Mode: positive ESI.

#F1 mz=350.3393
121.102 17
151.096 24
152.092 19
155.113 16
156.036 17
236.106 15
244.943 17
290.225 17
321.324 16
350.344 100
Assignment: Small ions: 121.102 C9H13+. Retention 438 s.

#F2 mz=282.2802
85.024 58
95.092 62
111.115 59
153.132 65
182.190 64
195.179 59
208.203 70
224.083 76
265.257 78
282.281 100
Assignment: Best ion formula, uncertain: C18H36NO+. Some main peaks are unassigned, so the spectrum may be mixed. Retention 446 s.

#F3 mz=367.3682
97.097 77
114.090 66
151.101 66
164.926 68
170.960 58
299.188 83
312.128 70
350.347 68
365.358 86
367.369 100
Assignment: Best ion formula, uncertain: C23H47N2O+. Some main peaks are unassigned, so the spectrum may be mixed. Retention 452 s.

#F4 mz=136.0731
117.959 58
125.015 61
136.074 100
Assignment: Best ion formula, uncertain: C6H11NNaO+. This ion alone may not settle the call. Retention 456 s.

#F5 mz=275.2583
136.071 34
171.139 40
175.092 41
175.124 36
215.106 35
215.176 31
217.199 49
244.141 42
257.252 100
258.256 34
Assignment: Best ion formula, uncertain: C16H35O3+. This scan alone may not settle the call. Some main peaks are unassigned, so the spectrum may be mixed. Retention 471 s.

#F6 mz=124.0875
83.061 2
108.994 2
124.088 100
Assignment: Ion formula C6H10N3+; adduct and structure open. This scan alone may not settle the call. Retention 478 s.

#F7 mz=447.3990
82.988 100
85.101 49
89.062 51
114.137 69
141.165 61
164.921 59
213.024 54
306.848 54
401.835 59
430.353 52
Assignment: Small ions: 141.165 C10H21+, 85.101 C6H13+. Retention 482 s.

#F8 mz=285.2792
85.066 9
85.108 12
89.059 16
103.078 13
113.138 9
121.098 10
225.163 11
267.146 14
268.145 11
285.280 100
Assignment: Best ion formula, uncertain: C18H37O2+. Retention 506 s.

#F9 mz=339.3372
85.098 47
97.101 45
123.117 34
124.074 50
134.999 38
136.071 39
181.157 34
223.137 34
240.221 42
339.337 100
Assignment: Small ions: 123.117 C9H15+, 97.101 C7H13+. Retention 507 s.

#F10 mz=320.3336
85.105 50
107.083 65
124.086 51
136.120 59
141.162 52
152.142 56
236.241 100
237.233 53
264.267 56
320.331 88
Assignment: Best ion formula, uncertain: C22H42N+. This scan alone may not settle the call. Some main peaks are unassigned, so the spectrum may be mixed. Retention 520 s.

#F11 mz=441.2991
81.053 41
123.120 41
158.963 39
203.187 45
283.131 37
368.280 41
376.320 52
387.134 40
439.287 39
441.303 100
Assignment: Best ion formula, uncertain: C26H42NaO4+. This ion alone may not settle the call. Some main peaks are unassigned, so the spectrum may be mixed. Retention 531 s.

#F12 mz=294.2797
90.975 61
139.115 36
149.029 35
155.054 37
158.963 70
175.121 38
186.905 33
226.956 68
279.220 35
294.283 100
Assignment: No annotation. Retention 543 s.

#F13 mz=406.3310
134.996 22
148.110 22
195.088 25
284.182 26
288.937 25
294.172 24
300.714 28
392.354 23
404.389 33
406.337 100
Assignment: Best ion formula, uncertain: C25H44NO3+. This scan alone may not settle the call. Some main peaks are unassigned, so the spectrum may be mixed. Retention 544 s.

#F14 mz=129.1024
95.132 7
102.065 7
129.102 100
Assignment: Ion formula C6H13N2O+; adduct and structure open. This scan alone may not settle the call. Retention 550 s.

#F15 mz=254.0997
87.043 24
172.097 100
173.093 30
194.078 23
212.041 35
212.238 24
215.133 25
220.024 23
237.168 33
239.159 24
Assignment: Precursor loses C2H4O2 to 194.078. Small ions: 87.043 C4H7O2+. Retention 564 s.

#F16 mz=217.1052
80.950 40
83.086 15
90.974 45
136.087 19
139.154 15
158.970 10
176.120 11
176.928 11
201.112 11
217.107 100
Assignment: Likely inorganic or metal-containing ion. This scan alone may not settle the call. Estimated probability 0.78. Retention 570 s.

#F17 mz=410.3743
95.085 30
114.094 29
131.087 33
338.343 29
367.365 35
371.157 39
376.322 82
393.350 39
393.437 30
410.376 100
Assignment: Precursor loses NH3 to 393.350. Small ions: 131.087 C10H11+. Retention 572 s.

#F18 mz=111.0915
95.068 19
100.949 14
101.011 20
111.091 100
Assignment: Best ion formula, uncertain: C6H11N2+. Retention 583 s.

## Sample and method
Acquired on: maXis
Method: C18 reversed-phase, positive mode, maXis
Run type: blank
Data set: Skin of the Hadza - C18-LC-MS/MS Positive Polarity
